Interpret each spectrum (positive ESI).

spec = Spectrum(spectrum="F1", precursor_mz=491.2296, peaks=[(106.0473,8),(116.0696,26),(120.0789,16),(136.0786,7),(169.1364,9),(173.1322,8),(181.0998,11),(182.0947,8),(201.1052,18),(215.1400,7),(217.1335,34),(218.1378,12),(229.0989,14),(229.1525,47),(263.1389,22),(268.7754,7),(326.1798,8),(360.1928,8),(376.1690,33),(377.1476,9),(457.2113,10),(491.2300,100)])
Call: Best ion formula, uncertain: C24H35N4O5S+. (p = 0.51). Observed at 182 s.
Peak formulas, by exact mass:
- 491.2300 precursor
- 377.1476 C19H25N2O4S+
- 376.1690 C19H26N3O3S+
- 229.1525 C11H21N2O3+
- 217.1335 C13H17N2O+
- 201.1052 C9H17N2OS+
- 173.1322 C13H17+
- 136.0786 C5H14NOS+
- 120.0789 C8H10N+
- 116.0696 C5H10NO2+

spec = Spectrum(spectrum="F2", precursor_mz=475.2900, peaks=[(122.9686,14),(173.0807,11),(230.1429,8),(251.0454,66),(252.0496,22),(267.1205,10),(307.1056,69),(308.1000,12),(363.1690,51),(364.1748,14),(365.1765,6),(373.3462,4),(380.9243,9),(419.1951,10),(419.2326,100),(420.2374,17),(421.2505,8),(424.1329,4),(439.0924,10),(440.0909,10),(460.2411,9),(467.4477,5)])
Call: Ion C28H44O4P+, likely [M+H]+ of C28H43O4P; structure open. A better scan would help confirm this. (p = 0.84). Observed at 429 s.
Candidates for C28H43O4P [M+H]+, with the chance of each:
- 46% bis(2,4-ditert-butylphenyl) hydrogen phosphate, CC(C)(C)c1ccc(OP(=O)(O)Oc2ccc(C(C)(C)C)cc2C(C)(C)C)c(C(C)(C)C)c1
- 3% bis(3,5-ditert-butylphenyl) hydrogen phosphate, CC(C)(C)c1cc(OP(=O)(O)Oc2cc(C(C)(C)C)cc(C(C)(C)C)c2)cc(C(C)(C)C)c1
- 51% not listed
Peak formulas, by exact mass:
- 421.2505 C24H38O4P+
- 419.2326 C24H36O4P+
- 363.1690 C20H28O4P+
- 307.1056 C16H20O4P+

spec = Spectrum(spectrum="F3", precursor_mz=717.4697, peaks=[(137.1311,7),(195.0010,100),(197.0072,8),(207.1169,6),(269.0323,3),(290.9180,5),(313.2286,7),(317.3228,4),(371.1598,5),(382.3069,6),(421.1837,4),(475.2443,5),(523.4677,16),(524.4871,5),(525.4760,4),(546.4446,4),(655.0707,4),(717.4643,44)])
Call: Best ion formula, uncertain: C36H71NaO10P+. Observed at 484 s.
Peak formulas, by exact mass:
- 717.4643 precursor
- 207.1169 C16H15+
- 195.0010 C3H9NaO6P+

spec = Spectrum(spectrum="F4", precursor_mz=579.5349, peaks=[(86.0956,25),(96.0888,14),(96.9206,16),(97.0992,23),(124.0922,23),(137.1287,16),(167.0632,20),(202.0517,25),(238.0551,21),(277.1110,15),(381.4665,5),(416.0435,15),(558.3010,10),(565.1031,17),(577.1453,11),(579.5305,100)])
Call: Fragments with one fitting formula: 97.0992 C7H13+, 86.0956 C5H12N+. Observed at 581 s.

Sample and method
Organism: Staphylococcus aureus
Mass spectrometer: maXis
Sample: material: bacterial isolate extract; extract: ethyl acetate/methanol 50/50, SPE Oasis HLB; clinical group: atopic dermatitis
Study: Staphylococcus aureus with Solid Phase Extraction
Keywords: metabolomics, LC-MS
Accession: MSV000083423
